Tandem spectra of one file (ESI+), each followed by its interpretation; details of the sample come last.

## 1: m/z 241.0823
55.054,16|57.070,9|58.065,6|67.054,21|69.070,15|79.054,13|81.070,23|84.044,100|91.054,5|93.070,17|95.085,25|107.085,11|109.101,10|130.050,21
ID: Tentative composition C10H13N2O5+. Another ion of the same compound would help confirm this. Confidence 0.71. Retention 1.2 min.

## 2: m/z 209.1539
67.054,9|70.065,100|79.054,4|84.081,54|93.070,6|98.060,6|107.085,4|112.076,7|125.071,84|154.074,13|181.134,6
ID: Small ions: 93.070 C7H9+, 67.054 C5H7+. No formula scored well. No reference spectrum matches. Retention 1.2 min.

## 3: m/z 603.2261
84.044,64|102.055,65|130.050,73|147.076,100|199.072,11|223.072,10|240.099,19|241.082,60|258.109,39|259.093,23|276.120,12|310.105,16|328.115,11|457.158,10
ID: Main product ions: 147.076 C5H11N2O3+, 130.050 C5H8NO3+, 102.055 C4H8NO2+. Likely formula C23H34N6O13 ([M+H]+, ion C23H35N6O13+). Confidence 0.75. Retention 1.2 min.

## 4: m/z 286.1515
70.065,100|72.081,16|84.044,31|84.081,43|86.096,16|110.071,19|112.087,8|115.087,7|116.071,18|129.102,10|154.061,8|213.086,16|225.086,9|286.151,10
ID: Formula candidates: C11H20N5O4+ (score 0.69, explains 100%). If right, neutral C11H19N5O4, [M+H]+. Assuming C11H20N5O4+: main product ions: 84.081 C5H10N+, 84.044 C4H6NO+, 70.065 C4H8N+. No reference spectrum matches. Retention 1.1 min.

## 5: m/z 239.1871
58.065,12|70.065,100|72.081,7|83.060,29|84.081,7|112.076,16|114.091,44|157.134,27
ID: Fragments: 114.091 C6H12NO+, 70.065 C4H8N+. Tentative composition C12H23N4O+. Confidence 0.51. Retention 1.2 min.

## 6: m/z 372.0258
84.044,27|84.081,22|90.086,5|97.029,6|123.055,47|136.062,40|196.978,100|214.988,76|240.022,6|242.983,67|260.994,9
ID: Reads as inorganic or metal-containing ion. Confidence 0.80. Retention 1.0 min.

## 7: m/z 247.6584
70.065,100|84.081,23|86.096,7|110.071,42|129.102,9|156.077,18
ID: No formula scored well. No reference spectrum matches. Retention 1.0 min.

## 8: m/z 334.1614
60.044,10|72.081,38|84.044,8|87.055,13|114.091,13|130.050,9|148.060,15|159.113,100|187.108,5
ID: Fragments: 159.113 C7H15N2O2+, 148.060 C5H10NO4+, 87.055 C3H7N2O+, 72.081 C4H10N+. [M+H]+ of C13H23N3O7; a weak lead is Ser-Val-Glu, CC(C)C(NC(=O)C(N)CO)C(=O)NC(CCC(=O)O)C(=O)O or something close to it. Class: Polypeptides. Confidence 0.58. Retention 1.1 min.
Chance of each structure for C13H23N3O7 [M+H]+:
- 0.58 Ser-Val-Glu, CC(C)C(NC(=O)C(N)CO)C(=O)NC(CCC(=O)O)C(=O)O
- 0.42 other

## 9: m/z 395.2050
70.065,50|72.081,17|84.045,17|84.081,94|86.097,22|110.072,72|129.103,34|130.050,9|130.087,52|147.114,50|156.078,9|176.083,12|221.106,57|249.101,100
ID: Small ions: 130.050 C5H8NO3+, 86.097 C5H12N+, 84.081 C5H10N+, 84.045 C4H6NO+, 72.081 C4H10N+, 70.065 C4H8N+. Often a marker: 86.097 (leucine or isoleucine immonium), 84.081 (lysine or pipecolate immonium), 84.045 (glutamate or glutamine fragment); isomers are possible. No formula scored well. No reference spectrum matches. Retention 1.1 min.

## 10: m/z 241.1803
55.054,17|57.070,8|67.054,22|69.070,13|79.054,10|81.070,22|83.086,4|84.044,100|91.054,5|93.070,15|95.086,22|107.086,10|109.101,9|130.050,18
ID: Fragment formulas: 95.086 C7H11+, 67.054 C5H7+. Likely formula C14H24O3 ([M+H]+, ion C14H25O3+). Confidence 0.86. Retention 1.0 min.

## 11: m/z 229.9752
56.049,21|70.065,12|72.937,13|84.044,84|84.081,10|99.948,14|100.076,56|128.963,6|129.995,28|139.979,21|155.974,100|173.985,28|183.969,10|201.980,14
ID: Probably not a sample metabolite as such: iron adduct ion, FeC6H8NO5+. Confidence 0.86. Retention 1.0 min.

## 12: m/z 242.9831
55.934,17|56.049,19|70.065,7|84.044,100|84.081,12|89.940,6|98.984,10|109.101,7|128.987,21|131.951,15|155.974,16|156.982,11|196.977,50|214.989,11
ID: Probably not a sample metabolite as such: iron adduct ion, FeC7H9NO5+. Confidence 0.84. Retention 1.0 min.

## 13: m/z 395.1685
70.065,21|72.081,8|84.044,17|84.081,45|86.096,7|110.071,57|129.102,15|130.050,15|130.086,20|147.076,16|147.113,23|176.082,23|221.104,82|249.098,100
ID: Small ions: 147.113 C6H15N2O2+, 147.076 C5H11N2O3+, 130.086 C6H12NO2+, 129.102 C6H13N2O+, 110.071 C5H8N3+, 84.081 C5H10N+, 84.044 C4H6NO+, 70.065 C4H8N+. Often a marker: 110.071 (histidine immonium), 84.081 (lysine or pipecolate immonium), 84.044 (glutamate or glutamine fragment); isomers are possible. Formula candidates: C16H23N6O6+ (score 0.47, explains 100%). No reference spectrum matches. Retention 1.1 min.

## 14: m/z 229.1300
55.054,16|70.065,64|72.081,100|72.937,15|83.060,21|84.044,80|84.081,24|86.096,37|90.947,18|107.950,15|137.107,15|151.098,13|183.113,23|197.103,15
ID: Neutral losses: CH4O to 197.103. Fragments: 84.044 C4H6NO+, 72.081 C4H10N+. Likely formula C9H16N4O3 ([M+H]+, ion C9H17N4O3+). Confidence 0.81. Retention 1.2 min.
Chance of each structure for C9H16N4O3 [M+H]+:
- 0.16 CC(C)C(NC(=O)CCCN=[N+]=[N-])C(=O)O (in silico)
- 0.84 other

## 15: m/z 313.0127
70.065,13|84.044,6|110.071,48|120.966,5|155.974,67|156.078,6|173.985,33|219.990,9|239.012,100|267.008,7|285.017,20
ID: Neutral losses: CO to 285.017, C2H2O3 to 239.012. Small ions: 110.071 C5H8N3+, 84.044 C4H6NO+, 70.065 C4H8N+. Often a marker: 110.071 (histidine immonium); isomers are possible. No formula scored well. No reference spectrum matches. Retention 1.0 min.

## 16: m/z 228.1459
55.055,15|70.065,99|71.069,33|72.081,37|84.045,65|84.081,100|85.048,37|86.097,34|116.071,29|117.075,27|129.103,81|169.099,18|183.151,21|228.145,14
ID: Likely formula C9H17N5O2 ([M+H]+, ion C9H18N5O2+). This scan alone may not settle the call. Confidence 0.85. Retention 1.1 min.
Chance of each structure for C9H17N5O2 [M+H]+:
- 0.12 CC1NC(=O)C(CCCNC(=N)N)NC1=O (in silico)
- 0.88 other

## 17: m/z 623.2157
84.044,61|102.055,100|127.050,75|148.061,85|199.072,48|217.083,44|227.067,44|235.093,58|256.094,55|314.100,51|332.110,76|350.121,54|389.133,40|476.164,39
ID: Small ions: 148.061 C5H10NO4+, 127.050 C5H7N2O2+, 102.055 C4H8NO2+, 84.044 C4H6NO+. Often a marker: 84.044 (glutamate or glutamine fragment); isomers are possible. No formula scored well. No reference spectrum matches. Retention 0.9 min.

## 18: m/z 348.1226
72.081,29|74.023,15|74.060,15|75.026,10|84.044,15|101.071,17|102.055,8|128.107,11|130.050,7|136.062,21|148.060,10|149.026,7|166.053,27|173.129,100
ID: Likely formula C13H23N3O7S ([M+H-H2O]+, ion C13H22N3O6S+). This scan alone may not settle the call. Confidence 0.81. Retention 1.1 min.

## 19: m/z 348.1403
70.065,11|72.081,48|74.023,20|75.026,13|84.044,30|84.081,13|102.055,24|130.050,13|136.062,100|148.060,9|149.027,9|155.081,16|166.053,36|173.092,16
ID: Small ions: 173.092 C7H13N2O3+, 155.081 C7H11N2O2+, 136.062 C5H6N5+, 130.050 C5H8NO3+, 102.055 C4H8NO2+, 84.044 C4H6NO+, 74.023 C2H4NO2+, 72.081 C4H10N+. Often a marker: 136.062 (protonated adenine), 84.044 (glutamate or glutamine fragment); isomers are possible. No formula scored well. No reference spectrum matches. Retention 0.9 min.

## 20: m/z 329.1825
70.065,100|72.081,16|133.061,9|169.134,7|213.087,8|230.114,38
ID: [M+H]+ of C14H24N4O5; a weak lead is Val-Pro-Asn, CC(C)C(N)C(=O)N1CCCC1C(=O)NC(CC(N)=O)C(=O)O or something close to it. Confidence 0.61. Retention 1.1 min.
Chance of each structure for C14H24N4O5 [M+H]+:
- 0.61 Val-Pro-Asn, CC(C)C(N)C(=O)N1CCCC1C(=O)NC(CC(N)=O)C(=O)O
- 0.39 other

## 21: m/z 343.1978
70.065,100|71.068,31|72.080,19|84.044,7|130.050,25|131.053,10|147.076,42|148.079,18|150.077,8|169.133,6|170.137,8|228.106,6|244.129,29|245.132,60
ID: Assigned ions: 147.076 C5H11N2O3+, 70.065 C4H8N+. [M+H]+ of C15H26N4O5; a weak lead is Val-Pro-Gln, CC(C)C(N)C(=O)N1CCCC1C(=O)NC(CCC(N)=O)C(=O)O or something close to it. Confidence 0.67. Retention 1.2 min.
Chance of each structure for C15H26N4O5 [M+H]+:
- 0.67 Val-Pro-Gln, CC(C)C(N)C(=O)N1CCCC1C(=O)NC(CCC(N)=O)C(=O)O
- 0.33 other

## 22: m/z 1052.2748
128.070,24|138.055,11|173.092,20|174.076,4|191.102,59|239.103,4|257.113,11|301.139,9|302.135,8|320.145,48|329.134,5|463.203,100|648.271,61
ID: Assigned ions: 239.103 C11H15N2O4+, 191.102 C7H15N2O4+, 173.092 C7H13N2O3+, 128.070 C6H10NO2+. [M+H]+ of C35H55N7O26P2; a weak lead is CC(=O)NC1C(OP(=O)(O)OP(=O)(O)OCC2OC(n3ccc(O)nc3=O)C(O)C2O)OC(CO)C(O)C1OC(C)C(=O)NC(C)C(=O)NC(CCC(=O)NC(CCCC(N)C(=O)O)C(=O)O)C(=O)O or something close to it. Confidence 0.52. Retention 0.9 min.
Chance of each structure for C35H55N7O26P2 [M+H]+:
- 0.40 CC(=O)NC1C(OP(=O)(O)OP(=O)(O)OCC2OC(n3ccc(O)nc3=O)C(O)C2O)OC(CO)C(O)C1OC(C)C(=O)NC(C)C(=O)NC(CCC(=O)NC(CCCC(N)C(=O)O)C(=O)O)C(=O)O
- 0.60 other

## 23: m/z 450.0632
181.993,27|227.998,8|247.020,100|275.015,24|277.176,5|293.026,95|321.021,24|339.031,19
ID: Formula candidates: C14H16N3O14+ (score 0.59, explains 95%). If right, neutral C14H15N3O14, [M+H]+. Assuming C14H16N3O14+: main product ions: 339.031 C9H11N2O12+, 321.021 C9H9N2O11+, 293.026 C8H9N2O10+, 275.015 C8H7N2O9+, 247.020 C7H7N2O8+, 181.993 C3H4NO8+. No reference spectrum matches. Retention 1.0 min.

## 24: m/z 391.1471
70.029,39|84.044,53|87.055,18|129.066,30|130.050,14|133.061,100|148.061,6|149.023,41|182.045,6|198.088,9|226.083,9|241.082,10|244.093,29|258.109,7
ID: Fragment formulas: 149.023 C8H5O3+, 133.061 C4H9N2O3+, 84.044 C4H6NO+, 70.029 C3H4NO+. [M+H]+ of C14H22N4O9; a weak lead is Asp-Gln-Glu, NC(=O)CCC(NC(=O)C(N)CC(=O)O)C(=O)NC(CCC(=O)O)C(=O)O or something close to it. Confidence 0.51. Retention 1.0 min.

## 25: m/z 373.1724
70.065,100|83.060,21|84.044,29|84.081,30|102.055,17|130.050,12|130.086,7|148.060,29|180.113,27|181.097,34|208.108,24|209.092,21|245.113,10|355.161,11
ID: Neutral losses: H2O to 355.161. Fragment formulas: 181.097 C9H13N2O2+, 84.081 C5H10N+, 70.065 C4H8N+. [M+H]+ of C15H24N4O7; a weak lead is Gln-Pro-Glu, NC(=O)CCC(N)C(=O)N1CCCC1C(=O)NC(CCC(=O)O)C(=O)O or something close to it. Confidence 0.51. Retention 0.9 min.
Chance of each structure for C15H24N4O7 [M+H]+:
- 0.20 Gln-Pro-Glu, NC(=O)CCC(N)C(=O)N1CCCC1C(=O)NC(CCC(=O)O)C(=O)O
- 0.80 other

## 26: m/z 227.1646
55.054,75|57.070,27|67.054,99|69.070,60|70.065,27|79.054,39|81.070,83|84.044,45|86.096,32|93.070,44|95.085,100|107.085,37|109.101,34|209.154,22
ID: Neutral losses: H2O to 209.154. Small ions: 107.085 C8H11+, 95.085 C7H11+, 93.070 C7H9+, 81.070 C6H9+, 79.054 C6H7+, 69.070 C5H9+, 67.054 C5H7+, 55.054 C4H7+. No formula scored well. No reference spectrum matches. Retention 0.9 min.

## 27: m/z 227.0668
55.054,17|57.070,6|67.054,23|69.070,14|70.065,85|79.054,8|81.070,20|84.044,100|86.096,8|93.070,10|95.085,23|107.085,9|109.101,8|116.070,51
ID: Main product ions: 95.085 C7H11+, 84.044 C4H6NO+, 70.065 C4H8N+, 67.054 C5H7+. Tentative composition C9H11N2O5+. Confidence 0.77. Retention 1.1 min.

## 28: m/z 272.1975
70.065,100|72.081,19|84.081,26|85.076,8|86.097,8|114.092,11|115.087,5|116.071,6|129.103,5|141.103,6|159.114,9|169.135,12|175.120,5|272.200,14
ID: Tentative composition C13H26N3O3+. Another ion of the same compound would help confirm this. Confidence 0.62. Retention 1.2 min.

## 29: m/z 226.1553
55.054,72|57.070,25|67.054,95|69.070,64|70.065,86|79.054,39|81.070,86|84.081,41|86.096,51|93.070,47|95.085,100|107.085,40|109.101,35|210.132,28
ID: Tentative composition C11H20N3O2+. Another ion of the same compound would help confirm this. Confidence 0.83. Retention 1.2 min.

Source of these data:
Organism: Escherichia coli
Instrument: Orbitrap ID-X
Preparation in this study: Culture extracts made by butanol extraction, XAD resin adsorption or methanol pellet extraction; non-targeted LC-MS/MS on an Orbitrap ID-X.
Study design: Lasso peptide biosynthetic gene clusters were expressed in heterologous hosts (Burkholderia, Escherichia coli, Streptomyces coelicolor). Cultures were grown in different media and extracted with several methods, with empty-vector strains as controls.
Run details: method: Orbitrap ID-X LC-MS/MS; medium: LB; extract: methanol pellet extraction
Study: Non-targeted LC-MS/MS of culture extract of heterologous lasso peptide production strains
